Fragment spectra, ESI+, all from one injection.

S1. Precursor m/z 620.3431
136.0737:8 171.1500:6 204.1384:9[C13H18NO+] 245.1324:4 262.0693:3 290.1498:3 304.1702:2 305.1727:2 317.1853:4 354.1474:12[C24H20NO2+] 354.9384:1 362.2037:2 389.2148:5 422.2018:2 459.9759:3 481.2060:3 517.2484:8 532.3663:1 535.2537:13[C29H35N4O6+ (C5H11N lost)] 545.2795:3 552.2804:100[C29H38N5O6+ (C5H8 lost)] 552.6718:1 552.9644:2 553.2880:1 553.6796:2 553.7203:1 555.4877:3 620.3423:87[C34H46N5O6+ precursor]
-> Best ion formula, uncertain: C34H46N5O6+. A better scan would help confirm this. Confidence 0.78. Retention time: 660 s.

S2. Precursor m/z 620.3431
72.0804:51[C4H10N+] 136.0754:60[C8H10NO+] 163.0845:13 171.1493:15[C9H19N2O+] 174.0551:31[C10H8NO2+] 181.0962:21[C9H13N2O2+] 182.0806:19[C9H12NO3+] 199.1418:43 214.1212:21[C14H16NO+] 280.1653:15[C14H22N3O3+] 295.1797:16[C19H23N2O+] 303.1691:10[C17H23N2O3+] 352.1666:12 354.1454:38 361.2218:16[C19H29N4O3+] 372.1969:22[C25H26NO2+] 379.2346:39 389.2191:36 422.2031:13[C19H28N5O6+ (C15H18 lost)] 431.2298:18 437.1873:17 453.2126:29[C24H29N4O5+ (C10H17NO lost)] 459.2243:25 481.2042:17[C25H29N4O6+ (C9H17N lost)] 489.2507:22 524.2897:31[C33H38N3O3+ (CH8N2O3 lost)] 552.2806:100[C29H38N5O6+ (C5H8 lost)] 620.3500:14[C34H46N5O6+ precursor]
-> Best ion formula, uncertain: C34H46N5O6+. Confidence 0.57. Retention time: 660 s.

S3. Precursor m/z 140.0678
41.0383:19[C3H5+ (C2H6NNaO2 lost)] 42.0334:100[C2H4N+ (C3H7NaO2 lost)] 42.0564:5 42.0674:5
-> Ion C5H11NNaO2+, likely [M+Na]+ of C5H11NO2; structure open. A better scan would help confirm this. Confidence 0.74. Retention time: 661 s.
Possible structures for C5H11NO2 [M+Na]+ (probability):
- Amyl nitrite, CC(C)CCON=O 24%
- Isovaline, CCC(C)(N)C(=O)O 6%
- 4-aminopentanoic acid, CC(N)CCC(=O)O 3%
- other 67%

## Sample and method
Organism or sample type: Aspergillus section Flavi
Acquired on: Agilent Quadrupole Time-of-Flight LC/MS
Preparation in this study: Three-point inoculation on CYA, 7 days at 25 C in the dark; plugs extracted with isopropanol:ethyl acetate (1:3) with 1% formic acid, sonicated, dried, redissolved in methanol; Agilent QTOF LC-MS/MS, positive ESI.
Sample metadata: extract: isopropanol:ethyl acetate (1:3) with 1% formic acid; time: 7 days; medium: Czapek yeast agar (CYA); material: agar culture plugs
Project: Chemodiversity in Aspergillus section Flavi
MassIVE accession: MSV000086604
